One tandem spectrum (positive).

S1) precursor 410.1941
70.0654:43.1 "C4H8N+"
72.0810:100.0 "C4H10N+"
81.0335:9.8 "C5H5O+"
84.0443:20.5 "C4H6NO+"
84.0808:82.6 "C5H10N+"
86.0965:64.0 "C5H12N+"
102.0549:19.7 "C4H8NO2+"
110.0712:9.0 "C5H8N3+"
116.0705:10.0 "C5H10NO2+"
120.0807:26.0 "C8H10N+"
128.0704:8.0 "C6H10NO2+"
129.1020:24.4 "C6H13N2O+"
130.0861:22.9
136.0756:43.0 "C8H10NO+"
164.1065:5.9 "C10H14NO+"
166.0853:5.6 "C9H12NO2+"
182.0799:16.0 "C9H12NO3+"
201.1228:31.8 "C9H17N2O3+"
229.1181:17.6 "C10H17N2O4+"
247.1076:8.5 "C13H15N2O3+"
247.1316:5.6 "C15H19O3+"
249.1582:10.9 "C14H21N2O2+"
-> C19H28N3O7+; most likely C19H27N3O7 as [M+H]+. No structure assigned. This scan alone may not settle the call. (p = 0.76). Eluted at 1.4 min.
Ranked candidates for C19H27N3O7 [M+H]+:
Val-Glu-Tyr, CC(C)C(N)C(=O)NC(CCC(=O)O)C(=O)NC(Cc1ccc(O)cc1)C(=O)O, p=11%
Glu-Val-Tyr, CC(C)C(NC(=O)C(N)CCC(=O)O)C(=O)NC(Cc1ccc(O)cc1)C(=O)O, p=6%
other, p=83%

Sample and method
Sample origin: Mus musculus
Instrument: Q Exactive
Study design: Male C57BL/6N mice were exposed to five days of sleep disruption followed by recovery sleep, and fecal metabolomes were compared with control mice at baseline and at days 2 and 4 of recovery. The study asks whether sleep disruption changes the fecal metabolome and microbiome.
Method: C18 UHPLC, Q Exactive, positive mode
Strain: C57BL/6N
Material: feces
Title: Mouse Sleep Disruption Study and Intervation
